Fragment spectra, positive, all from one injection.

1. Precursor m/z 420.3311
high [above 40% of base peak]	87.0446 [C4H7O2+]	171.1378 [C10H19O2+]
mid [10-40%]	172.1412
low [below 10%]	85.1017	89.0602	133.0860	163.0965	195.1224	255.2316	341.2653
Interpretation: Likely formula C22H42O6 ([M+NH4]+, ion C22H46NO6+). This scan alone may not settle the call. Estimated probability 0.79. Retention time: 5.7 min.
Ranked candidates for C22H42O6 [M+NH4]+: 2-[2-(2-octanoyloxyethoxy)ethoxy]ethyl octanoate, CCCCCCCC(=O)OCCOCCOCCOC(=O)CCCCCCC, p=15% | Triethylene glycol bis(2-ethylhexanoate), CCCCC(CC)C(=O)OCCOCCOCCOC(=O)C(CC)CCCC, p=4% | Span 40, CCCCCCCCCCCCCCCC(=O)OCC(O)C1OCC(O)C1O, p=4% | something else, p=77%

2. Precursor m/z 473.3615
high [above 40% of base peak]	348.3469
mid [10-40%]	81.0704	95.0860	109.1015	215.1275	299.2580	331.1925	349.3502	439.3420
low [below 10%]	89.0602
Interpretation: Ion formula C30H49O4+; adduct and structure open. Some main peaks are unassigned, so the spectrum may be mixed. Retention time: 5.8 min.

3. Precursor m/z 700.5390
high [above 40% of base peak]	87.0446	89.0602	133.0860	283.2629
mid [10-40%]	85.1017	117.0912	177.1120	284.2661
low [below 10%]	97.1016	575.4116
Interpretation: Small ions: 133.0860 C6H13O3+, 117.0912 C6H13O2+, 97.1016 C7H13+, 89.0602 C4H9O2+, 87.0446 C4H7O2+, 85.1017 C6H13+. No formula scored well. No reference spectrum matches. Retention time: 5.8 min.

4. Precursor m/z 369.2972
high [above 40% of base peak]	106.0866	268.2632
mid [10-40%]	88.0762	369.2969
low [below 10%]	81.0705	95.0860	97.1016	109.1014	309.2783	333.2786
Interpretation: Ion formula C20H42NaO4+; adduct and structure open. This ion alone may not settle the call. Retention time: 5.8 min.

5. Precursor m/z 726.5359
high [above 40% of base peak]	89.0602 [C4H9O2+]	309.2784 [C20H37O2+]
mid [10-40%]	133.0859 [C6H13O3+]	283.2639 [C18H35O2+]	310.2816
low [below 10%]	81.0712	87.0455	101.0612	145.0861 [C7H13O3+]	177.1145
Interpretation: Ion formula probably C37H76NO12+. Estimated probability 0.51. Retention time: 5.8 min.

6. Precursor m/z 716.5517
high [above 40% of base peak]	89.0602 [C4H9O2+]	133.0860 [C6H13O3+]
mid [10-40%]	85.1017 [C6H13+]	177.1120 [C8H17O4+]
low [below 10%]	87.0446 [C4H7O2+]	97.1016 [C7H13+]	117.0912 [C6H13O2+]	134.0892	285.2786 [C18H37O2+]	716.5516 [C36H78NO12+ (precursor)]
Interpretation: [M+NH4]+ of C36H74O12; a weak lead is CCCCCCCCCCCCCCOCCOCCOCCOCCOCCOCCOCCOCCOCCOCCOCCO or something close to it. Estimated probability 0.69. Retention time: 5.7 min.
Ranked candidates for C36H74O12 [M+NH4]+: CCCCCCCCCCCCCCOCCOCCOCCOCCOCCOCCOCCOCCOCCOCCOCCO, p=69% | something else, p=31%

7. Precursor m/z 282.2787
high [above 40% of base peak]	83.0861 [C6H11+]	97.1016 [C7H13+]	282.2787 [C18H36NO+ (precursor)]
mid [10-40%]	81.0704 [C6H9+]	95.0859 [C7H11+]	111.1171 [C8H15+]	121.1013 [C9H13+]	135.1168 [C10H15+]	247.2416 [C18H31+ loss of H2O + NH3]	265.2522 [C18H33O+ loss of NH3]
Interpretation: A weak lead: FA 18:1 amide, C18H35NO, [M+H]+. Estimated probability 0.64. Retention time: 5.7 min.

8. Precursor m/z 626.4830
high [above 40% of base peak]	89.0602 [C4H9O2+]	283.2628 [C18H35O2+]
mid [10-40%]	87.0445 [C4H7O2+]	133.0859 [C6H13O3+]	177.1120 [C8H17O4+]	284.2661
low [below 10%]	85.0766	85.1017 [C6H13+]	117.0912 [C6H13O2+]	371.2272
Interpretation: [M+NH4]+ of C32H64O10; probably CCCCCCCCCCCCCCCC(=O)OCCOCCOCCOCCOCCOCCOCCOCCO or a near isomer. Estimated probability 0.76. Retention time: 5.9 min.
Ranked candidates for C32H64O10 [M+NH4]+: CCCCCCCCCCCCCCCC(=O)OCCOCCOCCOCCOCCOCCOCCOCCO, p=76% | something else, p=24%

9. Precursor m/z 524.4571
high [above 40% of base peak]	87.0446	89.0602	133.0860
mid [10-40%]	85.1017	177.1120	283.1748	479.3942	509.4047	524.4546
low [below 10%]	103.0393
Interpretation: Small ions: 133.0860 C6H13O3+, 103.0393 C4H7O3+, 89.0602 C4H9O2+, 87.0446 C4H7O2+, 85.1017 C6H13+. No formula scored well. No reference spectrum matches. Retention time: 5.8 min.

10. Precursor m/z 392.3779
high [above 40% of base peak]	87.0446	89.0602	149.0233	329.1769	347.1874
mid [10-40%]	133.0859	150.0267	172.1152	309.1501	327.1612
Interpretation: Small ions: 133.0859 C6H13O3+, 89.0602 C4H9O2+, 87.0446 C4H7O2+. No formula scored well. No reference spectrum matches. Retention time: 5.9 min.

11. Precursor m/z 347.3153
high [above 40% of base peak]	89.0602
mid [10-40%]	85.1017 [C6H13+]	133.0860	151.0965 [C6H15O4+]
low [below 10%]	83.0870	87.0446	90.0636	97.1027	107.0706 [C4H11O3+]	152.1019
Interpretation: [M+H]+ of C20H42O4; probably 2-[2-(2-tetradecoxyethoxy)ethoxy]ethanol, CCCCCCCCCCCCCCOCCOCCOCCO or a near isomer. Estimated probability 0.72. Retention time: 5.8 min.
Ranked candidates for C20H42O4 [M+H]+: 2-[2-(2-tetradecoxyethoxy)ethoxy]ethanol, CCCCCCCCCCCCCCOCCOCCOCCO, p=72% | something else, p=28%

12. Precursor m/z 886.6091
high [above 40% of base peak]	283.2629 [C18H35O2+]
mid [10-40%]	89.0602 [C4H9O2+]	133.0859 [C6H13O3+]	227.2043	284.2662
low [below 10%]	87.0446 [C4H7O2+]	99.0456	171.1380 [C10H19O2+]	177.1125 [C8H17O4+]	199.1723
Interpretation: Ion formula probably C42H89NNaO16+. This ion alone may not settle the call. Estimated probability 0.61. Retention time: 5.8 min.

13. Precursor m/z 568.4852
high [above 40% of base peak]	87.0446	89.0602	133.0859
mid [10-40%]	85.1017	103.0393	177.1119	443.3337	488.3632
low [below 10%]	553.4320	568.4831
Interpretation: Small ions: 133.0859 C6H13O3+, 103.0393 C4H7O3+, 89.0602 C4H9O2+, 87.0446 C4H7O2+, 85.1017 C6H13+. No formula scored well. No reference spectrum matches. Retention time: 5.8 min.

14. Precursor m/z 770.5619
high [above 40% of base peak]	89.0602 [C4H9O2+]	309.2785 [C20H37O2+]
mid [10-40%]	133.0860 [C6H13O3+]	310.2817
low [below 10%]	87.0447 [C4H7O2+]	95.0870	101.0612	145.0858 [C7H13O3+]	177.1123 [C8H17O4+]	283.2679
Interpretation: Ion formula probably C39H80NO13+. Estimated probability 0.51. Retention time: 5.8 min.

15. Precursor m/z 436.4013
high [above 40% of base peak]	89.0602	133.0860	391.3415 [C22H47O5+ loss of C2H7N]
mid [10-40%]	85.1017 [C6H13+]	87.0446 [C4H7O2+]	177.1147	195.1226 [C8H19O5+]	392.3448	436.4010 [C24H54NO5+ (precursor)]
low [below 10%]	239.1487
Interpretation: [M+NH4]+ of C24H50O5; a weak lead is 2-[2-[2-(2-hexadecoxyethoxy)ethoxy]ethoxy]ethanol, CCCCCCCCCCCCCCCCOCCOCCOCCOCCO or something close to it. Estimated probability 0.51. Retention time: 5.8 min.
Ranked candidates for C24H50O5 [M+NH4]+: 2-[2-[2-(2-hexadecoxyethoxy)ethoxy]ethoxy]ethanol, CCCCCCCCCCCCCCCCOCCOCCOCCOCCO, p=51% | something else, p=49%

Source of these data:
Listed for the study as a whole: Homo sapiens, environmental samples
Mass spectrometer: Orbitrap (Q-Exactive)
Study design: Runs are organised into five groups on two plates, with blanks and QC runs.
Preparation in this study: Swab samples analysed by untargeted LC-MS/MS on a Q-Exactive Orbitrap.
Material: swab
